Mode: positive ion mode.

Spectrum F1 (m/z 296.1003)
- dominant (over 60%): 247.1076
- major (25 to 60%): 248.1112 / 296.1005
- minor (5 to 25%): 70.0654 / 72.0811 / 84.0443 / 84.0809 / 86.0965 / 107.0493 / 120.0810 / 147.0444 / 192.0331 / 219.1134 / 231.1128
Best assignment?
By mass alone: 120.0810 C8H10N+, 107.0493 C7H7O+, 86.0965 C5H12N+, 84.0809 C5H10N+, 84.0443 C4H6NO+, 72.0811 C4H10N+, 70.0654 C4H8N+. Possible markers: 120.0810 (phenylalanine immonium), 86.0965 (leucine or isoleucine immonium), 84.0809 (lysine or pipecolate immonium). No formula scored well. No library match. RT = 1.9 min

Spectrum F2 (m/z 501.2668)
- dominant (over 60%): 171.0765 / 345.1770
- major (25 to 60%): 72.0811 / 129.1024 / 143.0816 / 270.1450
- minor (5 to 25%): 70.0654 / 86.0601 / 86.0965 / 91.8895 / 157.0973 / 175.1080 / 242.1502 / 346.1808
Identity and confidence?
Tentative composition C21H37N6O8+. RT = 1.9 min.
Peak formulas, by exact mass: 345.1770: C14H25N4O6+ (loss of C7H12N2O2) | 270.1450: C12H20N3O4+ | 242.1502: C11H20N3O3+ | 175.1080: C7H15N2O3+ | 171.0765: C7H11N2O3+ | 157.0973: C7H13N2O2+ | 143.0816: C6H11N2O2+ | 129.1024: C6H13N2O+ | 86.0965: C5H12N+ | 86.0601: C4H8NO+ | 72.0811: C4H10N+ | 70.0654: C4H8N+

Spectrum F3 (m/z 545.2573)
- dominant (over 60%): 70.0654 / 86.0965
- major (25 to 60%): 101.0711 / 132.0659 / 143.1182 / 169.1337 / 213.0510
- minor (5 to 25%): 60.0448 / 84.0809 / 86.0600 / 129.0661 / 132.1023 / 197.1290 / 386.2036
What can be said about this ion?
By mass alone: 169.1337 C9H17N2O+, 143.1182 C7H15N2O+, 132.1023 C6H14NO2+, 132.0659 C5H10NO3+, 129.0661 C5H9N2O2+, 101.0711 C4H9N2O+, 86.0965 C5H12N+, 86.0600 C4H8NO+, 84.0809 C5H10N+, 70.0654 C4H8N+, 60.0448 C2H6NO+. Possible markers: 86.0965 (leucine or isoleucine immonium), 84.0809 (lysine or pipecolate immonium), 70.0654 (proline immonium). No formula scored well. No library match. RT = 2.0 min

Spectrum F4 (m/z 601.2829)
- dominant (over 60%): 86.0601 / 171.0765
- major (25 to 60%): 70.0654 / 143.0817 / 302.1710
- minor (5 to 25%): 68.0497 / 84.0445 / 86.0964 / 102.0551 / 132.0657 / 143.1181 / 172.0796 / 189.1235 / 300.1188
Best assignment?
By mass alone: 171.0765 C7H11N2O3+, 143.1181 C7H15N2O+, 143.0817 C6H11N2O2+, 132.0657 C5H10NO3+, 102.0551 C4H8NO2+, 86.0964 C5H12N+, 86.0601 C4H8NO+, 84.0445 C4H6NO+, 70.0654 C4H8N+, 68.0497 C4H6N+. Possible markers: 86.0964 (leucine or isoleucine immonium), 70.0654 (proline immonium). No formula scored well. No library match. RT = 2.0 min

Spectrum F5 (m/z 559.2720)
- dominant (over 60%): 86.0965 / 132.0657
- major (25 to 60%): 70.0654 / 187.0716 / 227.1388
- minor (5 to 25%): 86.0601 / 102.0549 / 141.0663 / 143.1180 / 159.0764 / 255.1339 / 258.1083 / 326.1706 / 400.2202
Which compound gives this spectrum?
By mass alone: 159.0764 C6H11N2O3+, 143.1180 C7H15N2O+, 141.0663 C6H9N2O2+, 132.0657 C5H10NO3+, 102.0549 C4H8NO2+, 86.0965 C5H12N+, 86.0601 C4H8NO+, 70.0654 C4H8N+. Possible markers: 86.0965 (leucine or isoleucine immonium), 70.0654 (proline immonium). No formula scored well. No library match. RT = 2.0 min

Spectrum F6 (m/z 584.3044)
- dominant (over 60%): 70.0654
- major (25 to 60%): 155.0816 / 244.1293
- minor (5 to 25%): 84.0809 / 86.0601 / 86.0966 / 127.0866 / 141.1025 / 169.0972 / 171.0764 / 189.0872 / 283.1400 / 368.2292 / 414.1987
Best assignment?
Likely formula C25H41N7O9 ([M+H]+, ion C25H42N7O9+). Class: Polypeptides. A better scan would help confirm this. RT = 2.0 min.
Peak formulas, by exact mass: 414.1987: C17H28N5O7+ (loss of C8H14N2O2) | 244.1293: C10H18N3O4+ | 189.0872: C7H13N2O4+ | 171.0764: C7H11N2O3+ | 169.0972: C8H13N2O2+ | 155.0816: C7H11N2O2+ | 141.1025: C7H13N2O+ | 127.0866: C6H11N2O+ | 86.0966: C5H12N+ | 86.0601: C4H8NO+ | 84.0809: C5H10N+ | 70.0654: C4H8N+

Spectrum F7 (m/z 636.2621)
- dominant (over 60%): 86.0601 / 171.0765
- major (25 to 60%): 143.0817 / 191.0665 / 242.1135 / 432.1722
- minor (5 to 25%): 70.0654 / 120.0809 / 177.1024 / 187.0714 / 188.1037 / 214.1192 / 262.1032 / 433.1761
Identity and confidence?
By mass alone: 171.0765 C7H11N2O3+, 143.0817 C6H11N2O2+, 120.0809 C8H10N+, 86.0601 C4H8NO+, 70.0654 C4H8N+. No formula scored well. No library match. RT = 2.0 min

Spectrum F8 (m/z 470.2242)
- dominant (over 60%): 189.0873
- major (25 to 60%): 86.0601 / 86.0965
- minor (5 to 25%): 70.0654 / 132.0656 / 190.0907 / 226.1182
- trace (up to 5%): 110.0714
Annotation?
By mass alone: 132.0656 C5H10NO3+, 86.0965 C5H12N+, 86.0601 C4H8NO+, 70.0654 C4H8N+. Possible markers: 86.0965 (leucine or isoleucine immonium). No formula scored well. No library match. RT = 2.0 min

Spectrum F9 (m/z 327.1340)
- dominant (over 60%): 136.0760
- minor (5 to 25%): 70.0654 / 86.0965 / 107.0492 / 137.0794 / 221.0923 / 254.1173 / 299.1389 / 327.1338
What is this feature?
Likely O=C1NC(Cc2ccc(O)cc2)C(=O)NC1Cc1ccc(O)cc1 or a close isomer (C18H18N2O4, [M+H]+). RT = 2.0 min.
Structure candidates for C18H18N2O4 [M+H]+, most likely first: O=C1NC(Cc2ccc(O)cc2)C(=O)NC1Cc1ccc(O)cc1, p=0.77 | other, p=0.23
Peak formulas, by exact mass: 327.1338: precursor | 299.1389: C17H19N2O3+ (loss of CO) | 254.1173: C16H16NO2+ (loss of C2H3NO2) | 221.0923: C11H13N2O3+ (loss of C7H6O) | 136.0760: C8H10NO+ (loss of C10H9NO3) | 107.0492: C7H7O+ | 86.0965: C5H12N+ | 70.0654: C4H8N+

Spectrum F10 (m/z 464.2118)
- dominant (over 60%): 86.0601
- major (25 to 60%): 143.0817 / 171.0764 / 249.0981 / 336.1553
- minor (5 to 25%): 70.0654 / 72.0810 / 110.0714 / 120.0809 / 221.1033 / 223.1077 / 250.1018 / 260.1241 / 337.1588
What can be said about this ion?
Tentative composition C21H30N5O7+. The call may need more than this one scan. RT = 2.1 min.
Peak formulas, by exact mass: 336.1553: C16H22N3O5+ (loss of C5H8N2O2) | 260.1241: C10H18N3O5+ | 223.1077: C11H15N2O3+ | 221.1033: C10H13N4O2+ | 171.0764: C7H11N2O3+ | 143.0817: C6H11N2O2+ | 120.0809: C8H10N+ | 110.0714: C5H8N3+ | 86.0601: C4H8NO+ | 72.0810: C4H10N+ | 70.0654: C4H8N+

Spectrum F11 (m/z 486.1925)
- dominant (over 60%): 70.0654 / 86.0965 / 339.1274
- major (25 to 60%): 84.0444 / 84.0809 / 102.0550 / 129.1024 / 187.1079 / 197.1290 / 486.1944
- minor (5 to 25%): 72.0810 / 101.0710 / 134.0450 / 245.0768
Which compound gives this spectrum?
By mass alone: 129.1024 C6H13N2O+, 102.0550 C4H8NO2+, 101.0710 C4H9N2O+, 86.0965 C5H12N+, 84.0809 C5H10N+, 84.0444 C4H6NO+, 72.0810 C4H10N+, 70.0654 C4H8N+. Possible markers: 86.0965 (leucine or isoleucine immonium), 84.0809 (lysine or pipecolate immonium), 84.0444 (glutamate or glutamine fragment). No formula scored well. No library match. RT = 2.1 min

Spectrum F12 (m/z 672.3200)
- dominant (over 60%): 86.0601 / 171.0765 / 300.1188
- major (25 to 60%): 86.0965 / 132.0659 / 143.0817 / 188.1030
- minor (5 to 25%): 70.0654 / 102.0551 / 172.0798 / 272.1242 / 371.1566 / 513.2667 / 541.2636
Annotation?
By mass alone: 171.0765 C7H11N2O3+, 143.0817 C6H11N2O2+, 132.0659 C5H10NO3+, 102.0551 C4H8NO2+, 86.0965 C5H12N+, 86.0601 C4H8NO+, 70.0654 C4H8N+. Possible markers: 86.0965 (leucine or isoleucine immonium), 70.0654 (proline immonium). No formula scored well. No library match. RT = 2.1 min

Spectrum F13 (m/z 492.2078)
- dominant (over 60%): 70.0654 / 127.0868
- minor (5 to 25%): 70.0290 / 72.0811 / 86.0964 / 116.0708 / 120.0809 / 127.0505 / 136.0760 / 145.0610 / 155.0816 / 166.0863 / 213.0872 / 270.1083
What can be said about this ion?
By mass alone: 155.0816 C7H11N2O2+, 145.0610 C5H9N2O3+, 136.0760 C8H10NO+, 127.0868 C6H11N2O+, 127.0505 C5H7N2O2+, 120.0809 C8H10N+, 116.0708 C5H10NO2+, 86.0964 C5H12N+, 72.0811 C4H10N+, 70.0654 C4H8N+, 70.0290 C3H4NO+. Possible markers: 120.0809 (phenylalanine immonium), 70.0654 (proline immonium). No formula scored well. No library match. RT = 2.1 min

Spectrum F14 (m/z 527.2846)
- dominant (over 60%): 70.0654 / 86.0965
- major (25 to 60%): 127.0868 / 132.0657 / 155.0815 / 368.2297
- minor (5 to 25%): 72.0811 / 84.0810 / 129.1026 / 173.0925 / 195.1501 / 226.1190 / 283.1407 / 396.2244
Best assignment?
By mass alone: 173.0925 C7H13N2O3+, 155.0815 C7H11N2O2+, 132.0657 C5H10NO3+, 129.1026 C6H13N2O+, 127.0868 C6H11N2O+, 86.0965 C5H12N+, 84.0810 C5H10N+, 72.0811 C4H10N+, 70.0654 C4H8N+. Possible markers: 86.0965 (leucine or isoleucine immonium), 84.0810 (lysine or pipecolate immonium), 70.0654 (proline immonium). No formula scored well. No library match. RT = 2.2 min

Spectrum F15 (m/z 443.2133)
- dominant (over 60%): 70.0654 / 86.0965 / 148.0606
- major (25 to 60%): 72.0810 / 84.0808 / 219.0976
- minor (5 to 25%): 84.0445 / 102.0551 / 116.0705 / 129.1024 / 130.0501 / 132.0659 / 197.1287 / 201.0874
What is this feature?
By mass alone: 132.0659 C5H10NO3+, 130.0501 C5H8NO3+, 129.1024 C6H13N2O+, 116.0705 C5H10NO2+, 102.0551 C4H8NO2+, 86.0965 C5H12N+, 84.0808 C5H10N+, 84.0445 C4H6NO+, 72.0810 C4H10N+, 70.0654 C4H8N+. Possible markers: 86.0965 (leucine or isoleucine immonium), 84.0808 (lysine or pipecolate immonium), 84.0445 (glutamate or glutamine fragment). Formula candidates: C19H31N4O8+, score 0.28. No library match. RT = 2.2 min

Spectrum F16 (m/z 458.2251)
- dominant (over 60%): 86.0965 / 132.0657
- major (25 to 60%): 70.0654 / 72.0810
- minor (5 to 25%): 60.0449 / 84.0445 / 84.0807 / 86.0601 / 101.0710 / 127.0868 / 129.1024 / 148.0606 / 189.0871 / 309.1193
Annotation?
By mass alone: 132.0657 C5H10NO3+, 129.1024 C6H13N2O+, 127.0868 C6H11N2O+, 101.0710 C4H9N2O+, 86.0965 C5H12N+, 86.0601 C4H8NO+, 84.0807 C5H10N+, 84.0445 C4H6NO+, 72.0810 C4H10N+, 70.0654 C4H8N+, 60.0449 C2H6NO+. Possible markers: 86.0965 (leucine or isoleucine immonium), 84.0445 (glutamate or glutamine fragment), 70.0654 (proline immonium). Formula candidates: C19H32N5O8+, score 0.23. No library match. RT = 2.2 min

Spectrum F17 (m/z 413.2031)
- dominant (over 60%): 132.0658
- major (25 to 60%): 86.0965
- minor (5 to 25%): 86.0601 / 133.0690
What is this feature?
Likely formula C18H28N4O7 ([M+H]+, ion C18H29N4O7+). RT = 2.2 min.
Peak formulas, by exact mass: 132.0658: C5H10NO3+ | 86.0965: C5H12N+ | 86.0601: C4H8NO+

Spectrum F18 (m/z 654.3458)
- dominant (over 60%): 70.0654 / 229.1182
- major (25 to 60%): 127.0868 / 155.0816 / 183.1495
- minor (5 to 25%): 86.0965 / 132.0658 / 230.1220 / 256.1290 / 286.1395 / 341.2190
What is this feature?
Likely formula C29H47N7O10 ([M+H]+, ion C29H48N7O10+). Class: Polypeptides. RT = 2.2 min.
Peak formulas, by exact mass: 341.2190: C16H29N4O4+ | 286.1395: C12H20N3O5+ | 256.1290: C11H18N3O4+ | 229.1182: C10H17N2O4+ | 183.1495: C10H19N2O+ | 155.0816: C7H11N2O2+ | 132.0658: C5H10NO3+ | 127.0868: C6H11N2O+ | 86.0965: C5H12N+ | 70.0654: C4H8N+

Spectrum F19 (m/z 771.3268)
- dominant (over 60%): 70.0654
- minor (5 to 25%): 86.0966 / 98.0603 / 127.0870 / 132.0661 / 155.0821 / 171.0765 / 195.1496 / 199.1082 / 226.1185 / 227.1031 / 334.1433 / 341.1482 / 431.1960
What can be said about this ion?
By mass alone: 171.0765 C7H11N2O3+, 155.0821 C7H11N2O2+, 132.0661 C5H10NO3+, 127.0870 C6H11N2O+, 98.0603 C5H8NO+, 86.0966 C5H12N+, 70.0654 C4H8N+. Possible markers: 86.0966 (leucine or isoleucine immonium), 70.0654 (proline immonium). No formula scored well. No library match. RT = 2.2 min

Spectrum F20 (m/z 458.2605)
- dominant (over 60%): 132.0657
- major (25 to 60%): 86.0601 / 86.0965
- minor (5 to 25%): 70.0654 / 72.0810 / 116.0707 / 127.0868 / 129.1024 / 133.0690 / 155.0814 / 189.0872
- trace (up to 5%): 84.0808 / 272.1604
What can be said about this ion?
By mass alone: 155.0814 C7H11N2O2+, 132.0657 C5H10NO3+, 129.1024 C6H13N2O+, 127.0868 C6H11N2O+, 116.0707 C5H10NO2+, 86.0965 C5H12N+, 86.0601 C4H8NO+, 72.0810 C4H10N+, 70.0654 C4H8N+. Possible markers: 86.0965 (leucine or isoleucine immonium), 70.0654 (proline immonium). Formula candidates: C20H36N5O7+, score 0.17. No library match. RT = 2.2 min

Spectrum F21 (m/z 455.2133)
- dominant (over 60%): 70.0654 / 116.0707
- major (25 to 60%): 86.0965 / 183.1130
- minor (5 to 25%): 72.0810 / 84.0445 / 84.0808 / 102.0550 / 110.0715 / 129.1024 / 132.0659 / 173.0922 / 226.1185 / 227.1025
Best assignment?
Likely formula C20H30N4O8 ([M+H]+, ion C20H31N4O8+). A better scan would help confirm this. RT = 2.2 min.
Structure candidates for C20H30N4O8 [M+H]+, most likely first: CC(C)C(NC(=O)C1CCCN1C(=O)C(CCC(=O)O)NC(=O)C1CCC(=O)N1)C(=O)O (in silico), p=0.16 | other, p=0.84
Peak formulas, by exact mass: 227.1025: C10H15N2O4+ | 226.1185: C10H16N3O3+ | 183.1130: C9H15N2O2+ | 173.0922: C7H13N2O3+ | 132.0659: C5H10NO3+ | 129.1024: C6H13N2O+ | 116.0707: C5H10NO2+ | 110.0715: C5H8N3+ | 102.0550: C4H8NO2+ | 86.0965: C5H12N+ | 84.0808: C5H10N+ | 84.0445: C4H6NO+ | 72.0810: C4H10N+ | 70.0654: C4H8N+

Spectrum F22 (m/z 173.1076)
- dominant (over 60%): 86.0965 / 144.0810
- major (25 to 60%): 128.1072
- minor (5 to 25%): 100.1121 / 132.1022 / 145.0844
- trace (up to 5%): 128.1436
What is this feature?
Composition C11H13N2+; not identified further. RT = 2.3 min

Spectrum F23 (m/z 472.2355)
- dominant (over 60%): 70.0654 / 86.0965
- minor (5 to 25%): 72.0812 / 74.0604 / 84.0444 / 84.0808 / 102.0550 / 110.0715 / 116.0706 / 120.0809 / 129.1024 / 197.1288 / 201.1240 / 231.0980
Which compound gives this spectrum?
By mass alone: 129.1024 C6H13N2O+, 120.0809 C8H10N+, 116.0706 C5H10NO2+, 110.0715 C5H8N3+, 102.0550 C4H8NO2+, 86.0965 C5H12N+, 84.0808 C5H10N+, 84.0444 C4H6NO+, 74.0604 C3H8NO+, 72.0812 C4H10N+, 70.0654 C4H8N+. Possible markers: 120.0809 (phenylalanine immonium), 86.0965 (leucine or isoleucine immonium), 84.0444 (glutamate or glutamine fragment). No formula scored well. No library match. RT = 2.3 min

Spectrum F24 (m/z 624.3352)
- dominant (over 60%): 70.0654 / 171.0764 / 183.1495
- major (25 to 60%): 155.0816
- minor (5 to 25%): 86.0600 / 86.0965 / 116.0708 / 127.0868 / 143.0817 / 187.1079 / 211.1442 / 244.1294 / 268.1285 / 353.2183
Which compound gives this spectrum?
Likely formula C28H45N7O9 ([M+H]+, ion C28H46N7O9+). Class: Polypeptides. RT = 2.3 min.
Peak formulas, by exact mass: 268.1285: C12H18N3O4+ | 244.1294: C10H18N3O4+ | 211.1442: C11H19N2O2+ | 187.1079: C8H15N2O3+ | 183.1495: C10H19N2O+ | 171.0764: C7H11N2O3+ | 155.0816: C7H11N2O2+ | 143.0817: C6H11N2O2+ | 127.0868: C6H11N2O+ | 116.0708: C5H10NO2+ | 86.0965: C5H12N+ | 86.0600: C4H8NO+ | 70.0654: C4H8N+

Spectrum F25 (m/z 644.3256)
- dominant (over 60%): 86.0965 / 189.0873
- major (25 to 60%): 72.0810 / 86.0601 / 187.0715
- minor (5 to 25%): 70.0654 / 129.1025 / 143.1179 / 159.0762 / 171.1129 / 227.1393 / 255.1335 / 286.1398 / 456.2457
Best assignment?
Likely formula C27H45N7O11 ([M+H]+, ion C27H46N7O11+). RT = 2.3 min.
Peak formulas, by exact mass: 286.1398: C12H20N3O5+ | 255.1335: C12H19N2O4+ | 227.1393: C11H19N2O3+ | 189.0873: C7H13N2O4+ | 187.0715: C7H11N2O4+ | 171.1129: C8H15N2O2+ | 159.0762: C6H11N2O3+ | 143.1179: C7H15N2O+ | 129.1025: C6H13N2O+ | 86.0965: C5H12N+ | 86.0601: C4H8NO+ | 72.0810: C4H10N+ | 70.0654: C4H8N+

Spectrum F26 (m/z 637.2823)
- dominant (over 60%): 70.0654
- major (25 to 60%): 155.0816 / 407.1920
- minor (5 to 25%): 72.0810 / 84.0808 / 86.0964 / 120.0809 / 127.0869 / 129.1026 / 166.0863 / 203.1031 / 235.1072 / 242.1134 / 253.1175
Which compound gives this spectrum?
By mass alone: 155.0816 C7H11N2O2+, 129.1026 C6H13N2O+, 127.0869 C6H11N2O+, 120.0809 C8H10N+, 86.0964 C5H12N+, 84.0808 C5H10N+, 72.0810 C4H10N+, 70.0654 C4H8N+. Possible markers: 70.0654 (proline immonium). No formula scored well. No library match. RT = 2.3 min

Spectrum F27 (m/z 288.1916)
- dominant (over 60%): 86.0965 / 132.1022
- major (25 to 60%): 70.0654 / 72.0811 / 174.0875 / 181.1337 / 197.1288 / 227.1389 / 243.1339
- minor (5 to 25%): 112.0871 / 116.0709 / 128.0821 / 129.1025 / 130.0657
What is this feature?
Tentative composition C13H26N3O4+. RT = 2.3 min.
Structure candidates for C13H25N3O4 [M+H]+, most likely first: Gly-Val-Ile, CCC(C)C(NC(=O)C(NC(=O)CN)C(C)C)C(=O)O, p=0.14 | Val-Gly-Ile, CCC(C)C(NC(=O)CNC(=O)C(N)C(C)C)C(=O)O, p=0.04 | other, p=0.82
Peak formulas, by exact mass: 243.1339: C11H19N2O4+ (loss of C2H7N) | 227.1389: C11H19N2O3+ (loss of C2H7NO) | 197.1288: C10H17N2O2+ (loss of C3H9NO2) | 181.1337: C10H17N2O+ (loss of C3H9NO3) | 174.0875: C6H12N3O3+ (loss of C7H14O) | 132.1022: C6H14NO2+ (loss of C7H12N2O2) | 130.0657: C9H8N+ (loss of C4H18N2O4) | 129.1025: C6H13N2O+ (loss of C7H13NO3) | 128.0821: C5H10N3O+ (loss of C8H16O3) | 116.0709: C5H10NO2+ (loss of C8H16N2O2) | 112.0871: C5H10N3+ (loss of C8H16O4) | 86.0965: C5H12N+ | 72.0811: C4H10N+ | 70.0654: C4H8N+

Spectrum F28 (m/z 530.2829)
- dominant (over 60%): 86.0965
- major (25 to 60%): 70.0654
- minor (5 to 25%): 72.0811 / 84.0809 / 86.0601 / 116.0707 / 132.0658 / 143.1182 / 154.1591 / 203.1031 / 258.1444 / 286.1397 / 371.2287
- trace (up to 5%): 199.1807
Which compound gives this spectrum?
By mass alone: 154.1591 C10H20N+, 143.1182 C7H15N2O+, 132.0658 C5H10NO3+, 116.0707 C5H10NO2+, 86.0965 C5H12N+, 86.0601 C4H8NO+, 84.0809 C5H10N+, 72.0811 C4H10N+, 70.0654 C4H8N+. Possible markers: 86.0965 (leucine or isoleucine immonium), 70.0654 (proline immonium). No formula scored well. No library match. RT = 2.4 min

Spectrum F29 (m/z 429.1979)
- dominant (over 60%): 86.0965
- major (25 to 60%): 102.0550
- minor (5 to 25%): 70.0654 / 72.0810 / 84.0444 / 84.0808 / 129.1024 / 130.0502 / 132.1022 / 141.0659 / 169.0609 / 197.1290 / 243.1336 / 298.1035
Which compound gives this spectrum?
Tentative composition C18H29N4O8+. RT = 2.4 min.
Peak formulas, by exact mass: 298.1035: C12H16N3O6+ (loss of C6H13NO2) | 243.1336: C11H19N2O4+ (loss of C7H10N2O4) | 197.1290: C10H17N2O2+ | 169.0609: C7H9N2O3+ | 141.0659: C6H9N2O2+ | 132.1022: C6H14NO2+ | 130.0502: C5H8NO3+ | 129.1024: C6H13N2O+ | 102.0550: C4H8NO2+ | 86.0965: C5H12N+ | 84.0808: C5H10N+ | 84.0444: C4H6NO+ | 72.0810: C4H10N+ | 70.0654: C4H8N+

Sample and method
Organism: Clostridium sporogenes
Acquired on: Q Exactive
Preparation in this study: Bacterial cultures extracted from growth medium, analysed by untargeted LC-MS/MS on a Q Exactive.
Material: bacterial culture
Treatment: no bile acids (control)
Time: 72 h
Strain: G000007625 | Clostridium sporogenes ATCC 15579
Dataset: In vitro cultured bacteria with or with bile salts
